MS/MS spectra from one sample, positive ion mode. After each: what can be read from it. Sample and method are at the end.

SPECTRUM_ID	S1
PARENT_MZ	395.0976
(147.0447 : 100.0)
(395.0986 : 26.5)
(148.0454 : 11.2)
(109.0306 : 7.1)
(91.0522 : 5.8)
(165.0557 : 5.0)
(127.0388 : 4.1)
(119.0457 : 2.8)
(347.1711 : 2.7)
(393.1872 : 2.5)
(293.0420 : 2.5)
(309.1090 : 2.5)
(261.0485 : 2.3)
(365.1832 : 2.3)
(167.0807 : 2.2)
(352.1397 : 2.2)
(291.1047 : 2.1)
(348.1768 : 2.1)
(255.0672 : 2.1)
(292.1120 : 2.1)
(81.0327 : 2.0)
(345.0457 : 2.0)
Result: Tentative composition C18H19O10+. May be an in-source fragment. Confidence 0.76. It comes off at 3.1 min.

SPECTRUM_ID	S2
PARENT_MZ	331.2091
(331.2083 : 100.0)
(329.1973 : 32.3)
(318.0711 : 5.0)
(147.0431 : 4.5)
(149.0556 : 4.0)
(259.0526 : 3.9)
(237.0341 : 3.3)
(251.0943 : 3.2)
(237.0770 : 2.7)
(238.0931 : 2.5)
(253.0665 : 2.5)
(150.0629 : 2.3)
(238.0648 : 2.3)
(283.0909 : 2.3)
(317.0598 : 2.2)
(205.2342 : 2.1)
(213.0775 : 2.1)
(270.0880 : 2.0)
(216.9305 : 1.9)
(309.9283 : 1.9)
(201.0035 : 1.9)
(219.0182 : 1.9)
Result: Tentative composition C15H32NaO6+. Another ion of the same compound would help confirm this. It comes off at 3.0 min.

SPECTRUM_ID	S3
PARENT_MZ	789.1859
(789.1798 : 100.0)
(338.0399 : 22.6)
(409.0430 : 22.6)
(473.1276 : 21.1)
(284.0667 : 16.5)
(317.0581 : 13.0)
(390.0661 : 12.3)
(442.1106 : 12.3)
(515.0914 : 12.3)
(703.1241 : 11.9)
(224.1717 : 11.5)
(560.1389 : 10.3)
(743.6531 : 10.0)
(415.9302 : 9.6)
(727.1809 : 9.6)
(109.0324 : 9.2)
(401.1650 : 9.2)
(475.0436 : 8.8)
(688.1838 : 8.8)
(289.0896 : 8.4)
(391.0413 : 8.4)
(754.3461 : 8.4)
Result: C34H38NaO20+; most likely C34H38O20 as [M+Na]+. No structure assigned. Another ion of the same compound would help confirm this. Confidence 0.81. It comes off at 3.3 min.

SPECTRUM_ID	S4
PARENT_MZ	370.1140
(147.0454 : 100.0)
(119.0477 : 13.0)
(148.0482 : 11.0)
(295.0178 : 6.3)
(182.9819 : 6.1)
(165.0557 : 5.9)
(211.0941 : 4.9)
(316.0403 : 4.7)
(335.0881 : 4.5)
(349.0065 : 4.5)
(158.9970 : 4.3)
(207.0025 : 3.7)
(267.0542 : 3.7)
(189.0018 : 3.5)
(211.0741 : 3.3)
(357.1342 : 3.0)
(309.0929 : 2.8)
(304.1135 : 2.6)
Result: Ion formula C16H20NO9+; adduct and structure open. Another ion of the same compound would help confirm this. It comes off at 3.0 min.

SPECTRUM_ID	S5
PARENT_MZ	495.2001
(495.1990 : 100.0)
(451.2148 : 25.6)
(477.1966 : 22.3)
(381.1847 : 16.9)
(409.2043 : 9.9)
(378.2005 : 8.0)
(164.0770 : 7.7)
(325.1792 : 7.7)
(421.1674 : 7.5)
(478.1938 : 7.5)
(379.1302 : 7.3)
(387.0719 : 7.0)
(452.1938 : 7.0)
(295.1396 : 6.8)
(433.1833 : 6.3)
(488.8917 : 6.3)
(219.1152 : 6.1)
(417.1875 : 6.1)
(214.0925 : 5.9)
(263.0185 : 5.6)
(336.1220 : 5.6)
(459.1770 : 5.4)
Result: Mass differences fit 2 H2O to 459.1770. Tentative composition C26H32NaO8+. A better scan would help confirm this. It comes off at 3.8 min.

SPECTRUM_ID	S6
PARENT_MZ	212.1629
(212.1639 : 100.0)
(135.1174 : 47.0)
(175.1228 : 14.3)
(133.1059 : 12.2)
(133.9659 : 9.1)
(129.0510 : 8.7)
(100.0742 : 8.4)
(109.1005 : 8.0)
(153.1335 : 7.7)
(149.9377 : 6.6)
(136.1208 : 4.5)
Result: Ion formula C12H22NO2+; adduct and structure open. A better scan would help confirm this. Confidence 0.95. It comes off at 4.0 min.

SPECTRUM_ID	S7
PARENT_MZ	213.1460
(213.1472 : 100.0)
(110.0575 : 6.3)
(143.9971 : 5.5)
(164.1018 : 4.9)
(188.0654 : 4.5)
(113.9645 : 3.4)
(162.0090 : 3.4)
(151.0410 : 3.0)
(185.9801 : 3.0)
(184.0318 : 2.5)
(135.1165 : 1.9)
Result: Tentative composition C10H22NaO3+. Another ion of the same compound would help confirm this. It comes off at 3.9 min.

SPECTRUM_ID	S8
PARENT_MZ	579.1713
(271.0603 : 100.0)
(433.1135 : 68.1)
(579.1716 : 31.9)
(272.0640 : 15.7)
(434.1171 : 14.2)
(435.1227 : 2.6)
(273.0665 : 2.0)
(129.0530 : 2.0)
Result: Mass differences fit C6H10O4 to 433.1135. [M+H]+ of C27H30O14; a weak lead is Isorhoifolin, CC1OC(OCC2OC(Oc3cc(O)c4c(=O)cc(-c5ccc(O)cc5)oc4c3)C(O)C(O)C2O)C(O)C(O)C1O or something close to it. Confidence 0.68. It comes off at 2.7 min.
Candidates for C27H30O14 [M+H]+, with the chance of each: 0.68 Isorhoifolin, CC1OC(OCC2OC(Oc3cc(O)c4c(=O)cc(-c5ccc(O)cc5)oc4c3)C(O)C(O)C2O)C(O)C(O)C1O; 0.32 something else

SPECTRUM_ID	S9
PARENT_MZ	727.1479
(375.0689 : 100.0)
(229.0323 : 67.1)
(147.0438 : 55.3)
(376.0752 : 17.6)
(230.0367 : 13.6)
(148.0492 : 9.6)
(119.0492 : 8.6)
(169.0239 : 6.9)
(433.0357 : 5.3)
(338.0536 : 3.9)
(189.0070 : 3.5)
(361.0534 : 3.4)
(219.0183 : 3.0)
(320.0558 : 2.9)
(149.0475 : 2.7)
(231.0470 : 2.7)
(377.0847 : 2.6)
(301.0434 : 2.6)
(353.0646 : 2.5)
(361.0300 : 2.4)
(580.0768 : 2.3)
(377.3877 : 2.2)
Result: Tentative composition C32H32NaO18+. Confidence 0.84. It comes off at 2.9 min.

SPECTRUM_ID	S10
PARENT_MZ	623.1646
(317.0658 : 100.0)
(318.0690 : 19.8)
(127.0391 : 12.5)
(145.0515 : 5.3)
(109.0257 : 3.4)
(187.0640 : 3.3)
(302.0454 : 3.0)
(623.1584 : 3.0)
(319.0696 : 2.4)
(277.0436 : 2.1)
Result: [M+H]+ of C28H30O16; a weak lead is COc1cc(-c2oc3cc(O)cc(O)c3c(=O)c2OC2OC(COC(=O)CC(C)(O)CC(=O)O)C(O)C(O)C2O)ccc1O or something close to it. Confidence 0.55. It comes off at 3.0 min.
Candidates for C28H30O16 [M+H]+, with the chance of each: 0.55 COc1cc(-c2oc3cc(O)cc(O)c3c(=O)c2OC2OC(COC(=O)CC(C)(O)CC(=O)O)C(O)C(O)C2O)ccc1O; 0.45 something else

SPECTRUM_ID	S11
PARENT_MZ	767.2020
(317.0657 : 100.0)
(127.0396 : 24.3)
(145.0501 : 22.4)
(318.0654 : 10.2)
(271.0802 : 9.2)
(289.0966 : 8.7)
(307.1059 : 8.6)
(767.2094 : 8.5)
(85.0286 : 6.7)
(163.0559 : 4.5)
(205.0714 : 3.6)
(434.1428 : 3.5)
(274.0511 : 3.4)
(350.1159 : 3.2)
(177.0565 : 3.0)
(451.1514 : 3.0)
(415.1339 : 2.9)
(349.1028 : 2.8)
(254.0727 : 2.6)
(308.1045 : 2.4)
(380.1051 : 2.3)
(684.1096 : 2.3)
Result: C34H39O20+; most likely C34H38O20 as [M+H]+. No structure assigned. Confidence 0.84. It comes off at 3.3 min.
Candidates for C34H38O20 [M+H]+, with the chance of each: 0.11 COc1cc(-c2oc3cc(O)cc(O)c3c(=O)c2OC2OC(COC(=O)CC(C)(O)CC(=O)O)C(O)C(O)C2OC2OC(C)C(=O)C(O)C2O)ccc1O (in silico); 0.89 something else

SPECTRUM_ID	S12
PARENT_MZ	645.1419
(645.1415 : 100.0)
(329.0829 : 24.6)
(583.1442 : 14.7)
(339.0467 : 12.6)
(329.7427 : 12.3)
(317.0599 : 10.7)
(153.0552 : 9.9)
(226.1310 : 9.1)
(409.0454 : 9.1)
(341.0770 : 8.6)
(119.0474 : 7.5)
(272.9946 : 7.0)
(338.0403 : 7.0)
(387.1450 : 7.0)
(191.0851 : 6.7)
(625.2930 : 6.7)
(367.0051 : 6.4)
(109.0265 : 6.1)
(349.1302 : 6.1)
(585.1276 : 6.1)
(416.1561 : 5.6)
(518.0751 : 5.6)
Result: [M+Na]+ of C28H30O16; a weak lead is COc1cc(-c2oc3cc(O)cc(O)c3c(=O)c2OC2OC(COC(=O)CC(C)(O)CC(=O)O)C(O)C(O)C2O)ccc1O or something close to it. Confidence 0.51. It comes off at 3.0 min.
Candidates for C28H30O16 [M+Na]+, with the chance of each: 0.07 COc1cc(-c2oc3cc(O)cc(O)c3c(=O)c2OC2OC(COC(=O)CC(C)(O)CC(=O)O)C(O)C(O)C2O)ccc1O; 0.06 COc1cc(-c2cc(=O)c3c(O)c(O)c(OC4OC(COC(=O)CC(C)(O)CC(=O)O)C(O)C(O)C4O)cc3o2)ccc1O; 0.87 something else

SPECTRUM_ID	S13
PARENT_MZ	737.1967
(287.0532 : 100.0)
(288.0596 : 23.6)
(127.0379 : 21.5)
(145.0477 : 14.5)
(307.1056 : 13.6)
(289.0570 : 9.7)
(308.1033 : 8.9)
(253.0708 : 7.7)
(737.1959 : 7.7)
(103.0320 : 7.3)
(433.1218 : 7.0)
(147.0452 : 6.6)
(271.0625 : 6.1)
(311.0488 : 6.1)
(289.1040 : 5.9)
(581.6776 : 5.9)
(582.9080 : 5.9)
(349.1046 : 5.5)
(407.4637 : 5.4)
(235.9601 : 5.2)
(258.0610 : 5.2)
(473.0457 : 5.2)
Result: C33H37O19+; most likely C33H36O19 as [M+H]+. No structure assigned. A better scan would help confirm this. Confidence 0.76. It comes off at 3.2 min.

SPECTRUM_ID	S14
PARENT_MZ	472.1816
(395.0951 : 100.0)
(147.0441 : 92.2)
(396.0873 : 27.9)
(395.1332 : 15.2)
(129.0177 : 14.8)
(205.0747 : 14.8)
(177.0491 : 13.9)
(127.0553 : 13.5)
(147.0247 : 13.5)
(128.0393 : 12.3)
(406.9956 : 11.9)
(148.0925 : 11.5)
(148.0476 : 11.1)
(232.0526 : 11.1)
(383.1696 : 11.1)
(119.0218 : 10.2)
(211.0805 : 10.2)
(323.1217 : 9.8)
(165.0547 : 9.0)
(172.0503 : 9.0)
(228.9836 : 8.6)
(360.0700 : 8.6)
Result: Tentative composition C21H30NO11+. Confidence 0.53. It comes off at 3.1 min.

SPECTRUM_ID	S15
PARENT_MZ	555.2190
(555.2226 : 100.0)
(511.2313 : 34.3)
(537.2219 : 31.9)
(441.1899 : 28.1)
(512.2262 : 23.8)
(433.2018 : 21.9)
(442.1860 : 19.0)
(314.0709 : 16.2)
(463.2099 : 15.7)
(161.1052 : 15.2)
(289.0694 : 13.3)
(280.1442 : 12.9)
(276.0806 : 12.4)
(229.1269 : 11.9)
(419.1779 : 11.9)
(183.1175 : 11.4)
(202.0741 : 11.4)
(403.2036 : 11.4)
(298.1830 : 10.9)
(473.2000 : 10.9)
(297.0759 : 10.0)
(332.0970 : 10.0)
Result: Tentative composition C28H36NaO10+. A better scan would help confirm this. It comes off at 3.5 min.

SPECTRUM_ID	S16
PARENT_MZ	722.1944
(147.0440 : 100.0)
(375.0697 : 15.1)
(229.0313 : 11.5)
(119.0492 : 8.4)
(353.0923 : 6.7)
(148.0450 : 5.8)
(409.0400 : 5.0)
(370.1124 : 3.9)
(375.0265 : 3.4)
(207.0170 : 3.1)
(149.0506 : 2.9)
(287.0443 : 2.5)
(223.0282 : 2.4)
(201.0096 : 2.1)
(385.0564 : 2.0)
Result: C32H36NO18+; most likely C16H16O9 as [2M+NH4]+. No structure assigned. Another ion of the same compound would help confirm this. Confidence 0.79. It comes off at 2.9 min.

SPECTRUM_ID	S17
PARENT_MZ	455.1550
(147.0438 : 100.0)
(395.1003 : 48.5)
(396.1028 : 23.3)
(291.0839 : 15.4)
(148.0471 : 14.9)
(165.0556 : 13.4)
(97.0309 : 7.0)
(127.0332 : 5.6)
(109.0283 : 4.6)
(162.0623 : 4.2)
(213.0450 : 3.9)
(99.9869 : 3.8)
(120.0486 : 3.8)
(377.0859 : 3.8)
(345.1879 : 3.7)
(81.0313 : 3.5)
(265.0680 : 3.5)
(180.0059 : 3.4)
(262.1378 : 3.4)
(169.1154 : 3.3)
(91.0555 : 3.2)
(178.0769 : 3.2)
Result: Tentative composition C21H27O11+. A better scan would help confirm this. Confidence 0.79. It comes off at 3.0 min.

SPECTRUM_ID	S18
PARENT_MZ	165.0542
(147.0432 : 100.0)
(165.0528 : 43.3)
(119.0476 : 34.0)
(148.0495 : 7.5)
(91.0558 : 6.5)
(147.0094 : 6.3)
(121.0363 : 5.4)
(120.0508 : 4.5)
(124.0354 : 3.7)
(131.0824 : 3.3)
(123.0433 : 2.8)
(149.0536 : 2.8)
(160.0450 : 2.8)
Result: Mass differences fit H2O to 147.0432, CH2O2 to 119.0476. Ion formula C9H9O3+; adduct and structure open. Class: Cinnamic acids and derivatives. A better scan would help confirm this. Confidence 0.98. It comes off at 2.9 min.

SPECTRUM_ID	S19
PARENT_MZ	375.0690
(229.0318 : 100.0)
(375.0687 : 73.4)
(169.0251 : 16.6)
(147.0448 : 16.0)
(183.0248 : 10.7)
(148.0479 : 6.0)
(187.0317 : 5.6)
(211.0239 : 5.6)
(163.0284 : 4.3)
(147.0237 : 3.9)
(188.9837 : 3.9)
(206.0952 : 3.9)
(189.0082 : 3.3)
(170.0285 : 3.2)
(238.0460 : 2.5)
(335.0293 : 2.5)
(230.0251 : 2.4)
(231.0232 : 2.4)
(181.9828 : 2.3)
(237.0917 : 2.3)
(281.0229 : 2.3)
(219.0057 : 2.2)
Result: C16H16NaO9+; most likely C16H16O9 as [M+Na]+. No structure assigned. Confidence 0.73. It comes off at 2.9 min.
Candidates for C16H16O9 [M+Na]+, with the chance of each: 0.14 COC(=O)CC(C(=O)O)C(OC(=O)C=Cc1ccc(O)cc1)C(=O)O; 0.86 something else

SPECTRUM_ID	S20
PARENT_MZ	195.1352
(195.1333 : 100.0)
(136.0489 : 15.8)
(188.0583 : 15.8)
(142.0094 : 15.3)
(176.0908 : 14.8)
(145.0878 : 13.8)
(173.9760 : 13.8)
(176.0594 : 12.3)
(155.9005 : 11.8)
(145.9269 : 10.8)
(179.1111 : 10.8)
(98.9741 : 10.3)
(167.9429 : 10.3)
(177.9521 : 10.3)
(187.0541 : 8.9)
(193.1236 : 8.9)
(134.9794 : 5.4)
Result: Ion formula C10H20NaO2+; adduct and structure open. Another ion of the same compound would help confirm this. It comes off at 3.4 min.

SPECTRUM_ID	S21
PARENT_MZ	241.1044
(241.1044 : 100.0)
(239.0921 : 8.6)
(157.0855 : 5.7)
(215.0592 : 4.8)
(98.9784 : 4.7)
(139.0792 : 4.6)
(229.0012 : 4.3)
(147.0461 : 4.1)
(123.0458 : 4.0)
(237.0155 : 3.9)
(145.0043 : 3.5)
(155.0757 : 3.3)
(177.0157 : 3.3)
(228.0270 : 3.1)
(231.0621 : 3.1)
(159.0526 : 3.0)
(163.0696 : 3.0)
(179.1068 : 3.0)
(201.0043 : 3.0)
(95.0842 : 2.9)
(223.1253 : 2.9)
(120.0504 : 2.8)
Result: Ion formula C10H18NaO5+; adduct and structure open. Another ion of the same compound would help confirm this. It comes off at 2.9 min.

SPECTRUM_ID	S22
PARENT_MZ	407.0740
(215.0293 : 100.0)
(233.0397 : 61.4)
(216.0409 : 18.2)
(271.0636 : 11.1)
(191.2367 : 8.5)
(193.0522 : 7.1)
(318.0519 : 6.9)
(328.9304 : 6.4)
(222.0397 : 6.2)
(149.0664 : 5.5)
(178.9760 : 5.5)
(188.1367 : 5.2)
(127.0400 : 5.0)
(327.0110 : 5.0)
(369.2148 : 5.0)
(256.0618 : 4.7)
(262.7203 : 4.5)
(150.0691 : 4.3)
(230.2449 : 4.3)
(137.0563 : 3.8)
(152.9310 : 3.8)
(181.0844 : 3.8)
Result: Tentative composition C17H20KO9+. A better scan would help confirm this. Confidence 0.70. It comes off at 2.8 min.

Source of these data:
Organism or sample type: Citrus medica
Acquired on: maXis 4G
Preparation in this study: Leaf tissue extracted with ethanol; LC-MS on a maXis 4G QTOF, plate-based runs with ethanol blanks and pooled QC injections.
Material: leaf
Extract: ethanol
Strain: Citron
Data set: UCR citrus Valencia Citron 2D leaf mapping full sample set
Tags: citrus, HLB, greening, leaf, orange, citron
